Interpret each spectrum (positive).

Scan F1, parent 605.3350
59.0614 / 48 <C2H7N2+>
86.0974 / 3
88.1128 / 4 <C5H14N+>
91.9327 / 3
102.0923 / 2
104.1080 / 5 <C5H14NO+>
164.0713 / 8 <C9H10NO2+>
166.0874 / 2
184.0741 / 12
357.1818 / 100
358.1850 / 14
480.2516 / 4 <C27H34N3O5+>
605.3351 / 38 <C34H45N4O6+ (precursor)>
Interpretation: C34H45N4O6+; most likely C34H44N4O6 as [M+H]+. No structure assigned. (p = 0.73). RT 113 s.

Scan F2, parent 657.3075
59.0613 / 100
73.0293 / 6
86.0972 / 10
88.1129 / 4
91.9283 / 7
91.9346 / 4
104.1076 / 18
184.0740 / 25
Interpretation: Small ions: 104.1076 C5H14NO+, 86.0972 C5H12N+, 73.0293 C3H5O2+, 59.0613 C2H7N2+. RT 189 s.

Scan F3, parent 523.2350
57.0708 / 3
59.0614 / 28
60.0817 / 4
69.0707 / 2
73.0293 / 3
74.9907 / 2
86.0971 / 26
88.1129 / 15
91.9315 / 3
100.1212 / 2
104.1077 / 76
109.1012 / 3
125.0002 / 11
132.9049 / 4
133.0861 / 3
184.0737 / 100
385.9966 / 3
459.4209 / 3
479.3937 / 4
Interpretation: Small ions: 104.1077 C5H14NO+, 88.1129 C5H14N+, 86.0971 C5H12N+, 59.0614 C2H7N2+. RT 362 s.

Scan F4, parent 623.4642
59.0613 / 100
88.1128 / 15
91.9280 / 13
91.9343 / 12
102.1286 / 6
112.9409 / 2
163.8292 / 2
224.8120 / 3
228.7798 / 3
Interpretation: Small ions: 102.1286 C6H16N+, 88.1128 C5H14N+, 59.0613 C2H7N2+. Formula candidates: C35H63N2O7+ (score 0.09, explains 53%). RT 478 s.

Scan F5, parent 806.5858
59.0613 / 7
60.0816 / 4
86.0972 / 20 <C5H12N+>
91.9290 / 12
91.9353 / 3
125.0002 / 7 <C2H6O4P+>
184.0739 / 100
Interpretation: A weak lead: PC 35:1;O2, C43H84NO10P, [M+H]+. (p = 0.57). RT 575 s.

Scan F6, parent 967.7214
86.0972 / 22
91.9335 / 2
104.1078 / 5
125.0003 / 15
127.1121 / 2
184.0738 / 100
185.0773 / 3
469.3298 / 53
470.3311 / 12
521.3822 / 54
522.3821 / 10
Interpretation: Small ions: 104.1078 C5H14NO+, 86.0972 C5H12N+. RT 628 s.

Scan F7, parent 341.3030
57.0344 / 9 <C3H5O+>
57.0709 / 24 <C4H9+>
67.0551 / 9 <C5H7+>
69.0707 / 13 <C5H9+>
71.0864 / 36 <C5H11+>
81.0707 / 14 <C6H9+>
83.0863 / 9 <C6H11+>
85.1019 / 19 <C6H13+>
91.9288 / 8
91.9347 / 4
95.0862 / 13 <C7H11+>
97.1019 / 9 <C7H13+>
103.0759 / 4 <C5H11O2+>
109.1018 / 11 <C8H13+>
111.1178 / 2 <C8H15+>
123.1173 / 3 <C9H15+>
127.1397 / 2
142.1479 / 2
179.7852 / 2
214.1454 / 2
242.1024 / 2
301.1407 / 18
341.3059 / 100 <C21H41O3+ (precursor)>
Interpretation: Tentative composition C21H41O3+. (p = 0.79). RT 754 s.

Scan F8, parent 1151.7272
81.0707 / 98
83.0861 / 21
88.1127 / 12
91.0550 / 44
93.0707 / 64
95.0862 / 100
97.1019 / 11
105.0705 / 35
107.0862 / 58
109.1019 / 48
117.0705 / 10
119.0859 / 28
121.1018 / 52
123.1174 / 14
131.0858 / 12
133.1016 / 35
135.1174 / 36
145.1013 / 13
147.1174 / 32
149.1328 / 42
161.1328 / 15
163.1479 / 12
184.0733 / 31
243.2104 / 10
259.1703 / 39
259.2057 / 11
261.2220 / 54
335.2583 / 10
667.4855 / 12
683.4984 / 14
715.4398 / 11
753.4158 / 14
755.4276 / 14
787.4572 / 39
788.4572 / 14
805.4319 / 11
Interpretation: Small ions: 147.1174 C11H15+, 135.1174 C10H15+, 133.1016 C10H13+, 123.1174 C9H15+, 121.1018 C9H13+, 119.0859 C9H11+, 117.0705 C9H9+, 109.1019 C8H13+, 107.0862 C8H11+, 105.0705 C8H9+, 97.1019 C7H13+, 95.0862 C7H11+, 93.0707 C7H9+, 91.0550 C7H7+, 88.1127 C5H14N+, 83.0861 C6H11+, 81.0707 C6H9+. RT 795 s.

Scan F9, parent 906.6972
86.0972 / 19 <C5H12N+>
91.9332 / 2
104.1075 / 3
125.0003 / 11 <C2H6O4P+>
184.0739 / 100
185.0777 / 3
848.6528 / 10 <C50H91NO7P+ loss of C3H6O>
849.6559 / 4
889.5554 / 5
Interpretation: Composition C53H97NO8P+; not identified further. Class: Glycerophospholipids. A better scan would help confirm this. (p = 0.96). RT 813 s.

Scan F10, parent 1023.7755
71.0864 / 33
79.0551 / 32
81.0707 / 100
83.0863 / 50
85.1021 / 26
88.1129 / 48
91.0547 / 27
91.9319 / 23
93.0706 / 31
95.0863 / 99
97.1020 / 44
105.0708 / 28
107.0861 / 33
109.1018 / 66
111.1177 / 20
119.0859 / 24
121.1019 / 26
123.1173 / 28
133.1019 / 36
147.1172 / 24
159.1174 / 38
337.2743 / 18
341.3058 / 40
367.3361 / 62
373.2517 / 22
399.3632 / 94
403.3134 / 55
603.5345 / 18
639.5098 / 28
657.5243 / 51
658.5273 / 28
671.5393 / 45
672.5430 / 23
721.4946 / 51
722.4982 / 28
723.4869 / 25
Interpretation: Small ions: 159.1174 C12H15+, 133.1019 C10H13+, 123.1173 C9H15+, 121.1019 C9H13+, 119.0859 C9H11+, 111.1177 C8H15+, 109.1018 C8H13+, 107.0861 C8H11+, 105.0708 C8H9+, 97.1020 C7H13+, 95.0863 C7H11+, 93.0706 C7H9+, 91.0547 C7H7+, 88.1129 C5H14N+, 85.1021 C6H13+, 83.0863 C6H11+, 81.0707 C6H9+, 79.0551 C6H7+, 71.0864 C5H11+. RT 911 s.

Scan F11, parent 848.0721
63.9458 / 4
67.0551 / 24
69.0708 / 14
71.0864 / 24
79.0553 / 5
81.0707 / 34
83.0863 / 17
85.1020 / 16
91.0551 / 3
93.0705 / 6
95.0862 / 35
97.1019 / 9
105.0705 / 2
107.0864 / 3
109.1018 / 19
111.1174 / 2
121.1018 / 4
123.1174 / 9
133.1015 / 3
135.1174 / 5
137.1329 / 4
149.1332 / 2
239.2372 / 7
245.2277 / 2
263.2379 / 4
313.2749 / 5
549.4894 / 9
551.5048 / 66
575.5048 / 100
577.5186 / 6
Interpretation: Small ions: 123.1174 C9H15+, 109.1018 C8H13+, 97.1019 C7H13+, 95.0862 C7H11+, 93.0705 C7H9+, 85.1020 C6H13+, 83.0863 C6H11+, 81.0707 C6H9+, 79.0553 C6H7+, 71.0864 C5H11+, 69.0708 C5H9+, 67.0551 C5H7+. RT 994 s.

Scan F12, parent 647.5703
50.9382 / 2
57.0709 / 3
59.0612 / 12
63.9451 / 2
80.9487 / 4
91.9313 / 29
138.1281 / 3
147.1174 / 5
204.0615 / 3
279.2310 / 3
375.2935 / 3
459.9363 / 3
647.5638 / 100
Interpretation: Small ions: 147.1174 C11H15+, 138.1281 C9H16N+, 59.0612 C2H7N2+, 57.0709 C4H9+. RT 1045 s.

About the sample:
Organism or sample type: Homo sapiens
Mass spectrometer: Q-Exactive
Preparation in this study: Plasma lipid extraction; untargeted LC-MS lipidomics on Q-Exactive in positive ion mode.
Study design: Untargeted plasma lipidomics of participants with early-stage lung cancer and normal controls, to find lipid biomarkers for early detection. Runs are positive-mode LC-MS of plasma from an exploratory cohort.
Sample: method: positive mode LC-MS, Q-Exactive; clinical group: early-stage lung cancer; material: plasma
Study: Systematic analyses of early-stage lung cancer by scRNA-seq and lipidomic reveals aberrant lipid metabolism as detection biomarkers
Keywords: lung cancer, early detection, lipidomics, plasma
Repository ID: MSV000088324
